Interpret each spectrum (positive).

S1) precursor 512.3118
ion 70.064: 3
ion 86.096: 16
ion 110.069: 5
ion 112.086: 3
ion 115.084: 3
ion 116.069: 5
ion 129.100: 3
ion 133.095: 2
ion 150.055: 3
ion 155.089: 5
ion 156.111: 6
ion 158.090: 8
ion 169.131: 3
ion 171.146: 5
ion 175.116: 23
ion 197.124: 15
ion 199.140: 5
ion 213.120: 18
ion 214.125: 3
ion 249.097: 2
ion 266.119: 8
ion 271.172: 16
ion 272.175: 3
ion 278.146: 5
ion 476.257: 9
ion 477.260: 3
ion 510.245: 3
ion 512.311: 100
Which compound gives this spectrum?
Low-mass fragments fit 86.096 C5H12N+. Commonly read as 86.096 (leucine or isoleucine immonium), though other structures fit. No confident formula. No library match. Observed at 217 s.

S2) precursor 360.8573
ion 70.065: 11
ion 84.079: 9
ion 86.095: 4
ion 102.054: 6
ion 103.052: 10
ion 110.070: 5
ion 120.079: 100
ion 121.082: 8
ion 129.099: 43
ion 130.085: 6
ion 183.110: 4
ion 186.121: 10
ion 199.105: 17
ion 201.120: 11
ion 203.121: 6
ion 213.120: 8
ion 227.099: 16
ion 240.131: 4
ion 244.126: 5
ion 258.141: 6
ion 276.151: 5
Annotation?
Low-mass fragments fit 102.054 C4H8NO2+, 70.065 C4H8N+. No confident formula. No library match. Observed at 217 s.

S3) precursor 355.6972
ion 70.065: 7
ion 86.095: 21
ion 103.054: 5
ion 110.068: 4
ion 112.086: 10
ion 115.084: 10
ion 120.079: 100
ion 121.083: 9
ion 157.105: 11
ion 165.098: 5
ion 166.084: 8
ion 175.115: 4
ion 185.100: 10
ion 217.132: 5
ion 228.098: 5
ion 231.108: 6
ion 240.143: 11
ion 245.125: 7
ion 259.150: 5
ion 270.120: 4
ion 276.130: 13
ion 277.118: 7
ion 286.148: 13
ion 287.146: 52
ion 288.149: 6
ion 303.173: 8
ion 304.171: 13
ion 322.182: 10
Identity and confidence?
Low-mass fragments fit 112.086 C5H10N3+, 103.054 C8H7+, 70.065 C4H8N+. No confident formula. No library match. Observed at 218 s.

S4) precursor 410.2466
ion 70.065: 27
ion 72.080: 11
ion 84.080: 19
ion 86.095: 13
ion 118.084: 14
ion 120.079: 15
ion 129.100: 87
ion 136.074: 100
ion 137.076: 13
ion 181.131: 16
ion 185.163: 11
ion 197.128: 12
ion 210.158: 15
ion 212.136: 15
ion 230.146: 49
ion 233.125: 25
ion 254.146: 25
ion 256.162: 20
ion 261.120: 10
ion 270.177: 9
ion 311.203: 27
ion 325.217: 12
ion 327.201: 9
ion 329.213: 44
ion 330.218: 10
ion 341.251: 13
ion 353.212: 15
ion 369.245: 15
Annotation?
Low-mass fragments fit 72.080 C4H10N+, 70.065 C4H8N+. Commonly read as 70.065 (proline immonium), though other structures fit. No confident formula. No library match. Observed at 228 s.

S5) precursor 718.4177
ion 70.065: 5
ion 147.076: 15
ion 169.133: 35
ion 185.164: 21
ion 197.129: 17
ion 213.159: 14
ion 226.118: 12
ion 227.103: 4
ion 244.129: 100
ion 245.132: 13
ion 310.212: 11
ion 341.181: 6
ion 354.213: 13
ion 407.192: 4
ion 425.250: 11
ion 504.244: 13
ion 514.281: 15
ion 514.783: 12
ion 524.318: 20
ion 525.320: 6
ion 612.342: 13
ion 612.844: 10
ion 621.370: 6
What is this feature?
Low-mass fragments fit 147.076 C5H11N2O3+, 70.065 C4H8N+. No confident formula. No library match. Observed at 229 s.

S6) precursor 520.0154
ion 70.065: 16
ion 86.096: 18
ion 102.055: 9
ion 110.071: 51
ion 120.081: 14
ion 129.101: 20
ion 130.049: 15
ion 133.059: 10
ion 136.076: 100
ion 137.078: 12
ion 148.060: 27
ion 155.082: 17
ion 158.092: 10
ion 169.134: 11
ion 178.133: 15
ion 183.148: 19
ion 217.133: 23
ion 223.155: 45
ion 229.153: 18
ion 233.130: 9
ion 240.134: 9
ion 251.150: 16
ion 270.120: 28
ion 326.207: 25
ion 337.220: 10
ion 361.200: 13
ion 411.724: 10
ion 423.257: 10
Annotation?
Low-mass fragments fit 169.134 C9H17N2O+, 136.076 C8H10NO+, 130.049 C5H8NO3+, 120.081 C8H10N+, 110.071 C5H8N3+, 102.055 C4H8NO2+, 86.096 C5H12N+, 70.065 C4H8N+. Commonly read as 136.076 (tyrosine immonium), 110.071 (histidine immonium), 86.096 (leucine or isoleucine immonium), though other structures fit. No confident formula. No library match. Observed at 230 s.

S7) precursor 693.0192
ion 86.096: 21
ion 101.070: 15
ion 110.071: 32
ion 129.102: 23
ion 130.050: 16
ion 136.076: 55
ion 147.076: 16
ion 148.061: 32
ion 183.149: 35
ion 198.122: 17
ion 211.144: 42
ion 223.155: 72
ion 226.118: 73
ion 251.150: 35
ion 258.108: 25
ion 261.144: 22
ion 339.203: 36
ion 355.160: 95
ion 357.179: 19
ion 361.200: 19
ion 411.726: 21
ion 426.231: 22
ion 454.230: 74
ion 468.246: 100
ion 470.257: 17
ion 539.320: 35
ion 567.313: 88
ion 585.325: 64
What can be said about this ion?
Low-mass fragments fit 147.076 C5H11N2O3+, 136.076 C8H10NO+, 130.050 C5H8NO3+, 110.071 C5H8N3+, 101.070 C4H9N2O+, 86.096 C5H12N+. Commonly read as 136.076 (tyrosine immonium), 110.071 (histidine immonium), 86.096 (leucine or isoleucine immonium), though other structures fit. No confident formula. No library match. Observed at 230 s.

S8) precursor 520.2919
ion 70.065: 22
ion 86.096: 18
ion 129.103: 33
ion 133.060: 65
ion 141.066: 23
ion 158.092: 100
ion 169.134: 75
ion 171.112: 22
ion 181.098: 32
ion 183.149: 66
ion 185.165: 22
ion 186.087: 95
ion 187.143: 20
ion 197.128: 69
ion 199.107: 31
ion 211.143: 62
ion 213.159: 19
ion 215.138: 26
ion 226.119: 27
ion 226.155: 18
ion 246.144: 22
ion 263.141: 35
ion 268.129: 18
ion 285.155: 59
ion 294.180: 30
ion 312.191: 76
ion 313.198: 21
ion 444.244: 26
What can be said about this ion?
Low-mass fragments fit 169.134 C9H17N2O+, 158.092 C6H12N3O2+, 141.066 C6H9N2O2+, 86.096 C5H12N+, 70.065 C4H8N+. Commonly read as 86.096 (leucine or isoleucine immonium), 70.065 (proline immonium), though other structures fit. No confident formula. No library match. Observed at 232 s.

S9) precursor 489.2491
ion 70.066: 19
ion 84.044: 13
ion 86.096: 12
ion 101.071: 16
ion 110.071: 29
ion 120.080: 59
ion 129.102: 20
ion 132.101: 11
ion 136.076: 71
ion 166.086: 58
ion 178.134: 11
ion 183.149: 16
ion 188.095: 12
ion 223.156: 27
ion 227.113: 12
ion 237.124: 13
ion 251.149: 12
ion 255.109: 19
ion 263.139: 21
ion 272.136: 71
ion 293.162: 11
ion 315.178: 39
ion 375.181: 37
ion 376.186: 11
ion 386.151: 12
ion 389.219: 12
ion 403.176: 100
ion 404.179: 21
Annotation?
Low-mass fragments fit 166.086 C9H12NO2+, 136.076 C8H10NO+, 120.080 C8H10N+, 110.071 C5H8N3+, 101.071 C4H9N2O+, 86.096 C5H12N+, 84.044 C4H6NO+, 70.066 C4H8N+. Commonly read as 136.076 (tyrosine immonium), 120.080 (phenylalanine immonium), 110.071 (histidine immonium), though other structures fit. No confident formula. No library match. Observed at 232 s.

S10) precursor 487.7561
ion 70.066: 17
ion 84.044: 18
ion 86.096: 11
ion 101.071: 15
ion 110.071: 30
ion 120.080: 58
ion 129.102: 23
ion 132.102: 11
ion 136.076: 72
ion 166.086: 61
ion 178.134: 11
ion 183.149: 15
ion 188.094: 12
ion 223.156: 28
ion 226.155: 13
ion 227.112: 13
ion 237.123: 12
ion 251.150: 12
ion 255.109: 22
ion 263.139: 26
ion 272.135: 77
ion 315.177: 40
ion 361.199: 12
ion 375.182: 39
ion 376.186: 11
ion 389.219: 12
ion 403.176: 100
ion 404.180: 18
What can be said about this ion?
Low-mass fragments fit 166.086 C9H12NO2+, 136.076 C8H10NO+, 132.102 C6H14NO2+, 120.080 C8H10N+, 110.071 C5H8N3+, 101.071 C4H9N2O+, 86.096 C5H12N+, 84.044 C4H6NO+, 70.066 C4H8N+. Commonly read as 136.076 (tyrosine immonium), 120.080 (phenylalanine immonium), 110.071 (histidine immonium), though other structures fit. No confident formula. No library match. Observed at 233 s.

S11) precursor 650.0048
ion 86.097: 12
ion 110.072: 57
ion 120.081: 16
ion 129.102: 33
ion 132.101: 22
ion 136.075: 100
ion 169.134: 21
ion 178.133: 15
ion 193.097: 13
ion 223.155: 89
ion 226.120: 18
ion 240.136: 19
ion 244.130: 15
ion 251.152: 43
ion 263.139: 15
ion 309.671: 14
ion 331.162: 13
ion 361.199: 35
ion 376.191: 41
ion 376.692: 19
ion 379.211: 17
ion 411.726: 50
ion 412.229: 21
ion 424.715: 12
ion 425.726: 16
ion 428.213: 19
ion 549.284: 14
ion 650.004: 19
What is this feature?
Low-mass fragments fit 136.075 C8H10NO+, 120.081 C8H10N+, 86.097 C5H12N+. Commonly read as 136.075 (tyrosine immonium), 120.081 (phenylalanine immonium), though other structures fit. No confident formula. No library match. Observed at 233 s.

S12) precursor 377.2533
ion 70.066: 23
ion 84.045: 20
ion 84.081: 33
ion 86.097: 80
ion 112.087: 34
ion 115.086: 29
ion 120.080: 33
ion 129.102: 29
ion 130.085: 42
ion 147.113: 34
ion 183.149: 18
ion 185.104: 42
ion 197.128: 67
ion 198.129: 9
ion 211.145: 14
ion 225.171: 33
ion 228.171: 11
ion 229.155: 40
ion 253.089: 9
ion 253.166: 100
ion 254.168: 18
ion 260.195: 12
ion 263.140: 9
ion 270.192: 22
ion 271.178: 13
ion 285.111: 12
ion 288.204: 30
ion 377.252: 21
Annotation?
Low-mass fragments fit 115.086 C5H11N2O+, 112.087 C5H10N3+, 86.097 C5H12N+, 84.081 C5H10N+. Commonly read as 86.097 (leucine or isoleucine immonium), 84.081 (lysine or pipecolate immonium), though other structures fit. No confident formula. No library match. Observed at 235 s.

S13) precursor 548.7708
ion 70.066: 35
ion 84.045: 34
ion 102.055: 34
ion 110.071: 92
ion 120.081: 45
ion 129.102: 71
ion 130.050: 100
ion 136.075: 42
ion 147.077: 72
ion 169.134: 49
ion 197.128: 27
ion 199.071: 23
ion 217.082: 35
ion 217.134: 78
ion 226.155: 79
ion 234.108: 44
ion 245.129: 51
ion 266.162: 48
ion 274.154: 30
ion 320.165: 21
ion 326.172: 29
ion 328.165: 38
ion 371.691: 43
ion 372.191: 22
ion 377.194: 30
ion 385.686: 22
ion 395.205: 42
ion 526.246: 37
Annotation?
Low-mass fragments fit 169.134 C9H17N2O+, 136.075 C8H10NO+, 130.050 C5H8NO3+, 120.081 C8H10N+, 102.055 C4H8NO2+, 84.045 C4H6NO+, 70.066 C4H8N+. Commonly read as 136.075 (tyrosine immonium), 120.081 (phenylalanine immonium), 84.045 (glutamate or glutamine fragment), though other structures fit. No confident formula. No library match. Observed at 236 s.

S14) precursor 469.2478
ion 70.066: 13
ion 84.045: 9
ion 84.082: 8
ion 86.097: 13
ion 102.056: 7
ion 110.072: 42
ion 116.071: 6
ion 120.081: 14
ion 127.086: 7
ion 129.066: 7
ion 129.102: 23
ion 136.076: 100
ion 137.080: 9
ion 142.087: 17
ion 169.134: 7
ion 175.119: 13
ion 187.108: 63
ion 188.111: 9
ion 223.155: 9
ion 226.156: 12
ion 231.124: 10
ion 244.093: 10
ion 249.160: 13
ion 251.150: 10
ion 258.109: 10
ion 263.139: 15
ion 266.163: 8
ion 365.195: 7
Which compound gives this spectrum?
Low-mass fragments fit 169.134 C9H17N2O+, 142.087 C7H12NO2+, 136.076 C8H10NO+, 120.081 C8H10N+, 116.071 C5H10NO2+, 86.097 C5H12N+, 84.045 C4H6NO+. Commonly read as 136.076 (tyrosine immonium), though other structures fit. Tentative formulas, best first: C22H37N4O5S+ (score 0.12, explains 92%). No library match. Observed at 236 s.

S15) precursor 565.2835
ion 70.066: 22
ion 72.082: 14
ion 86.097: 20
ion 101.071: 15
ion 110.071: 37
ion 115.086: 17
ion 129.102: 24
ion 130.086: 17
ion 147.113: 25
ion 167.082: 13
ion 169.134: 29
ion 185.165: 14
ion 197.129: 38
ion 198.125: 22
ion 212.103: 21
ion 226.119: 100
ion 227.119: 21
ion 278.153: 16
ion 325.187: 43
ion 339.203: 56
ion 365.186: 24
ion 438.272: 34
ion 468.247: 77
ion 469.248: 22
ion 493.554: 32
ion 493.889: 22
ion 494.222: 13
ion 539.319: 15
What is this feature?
Low-mass fragments fit 169.134 C9H17N2O+, 147.113 C6H15N2O2+, 130.086 C6H12NO2+, 115.086 C5H11N2O+, 110.071 C5H8N3+, 101.071 C4H9N2O+, 86.097 C5H12N+. Commonly read as 110.071 (histidine immonium), 86.097 (leucine or isoleucine immonium), though other structures fit. No confident formula. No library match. Observed at 236 s.

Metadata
Source given for the study: food fermentation metagenome
Instrument: maXis
Preparation in this study: Standard ethanol extraction; C18 reversed-phase UHPLC on a Bruker maXis Impact, positive polarity LC-MS/MS.
Extract: ethanol
Food category: Cheese_cow_soft_bloomy
Material: bloomy cheese
Method: C18 RP-UHPLC, positive, maXis Impact
Study: GFOP - Food - Plate7 cheese
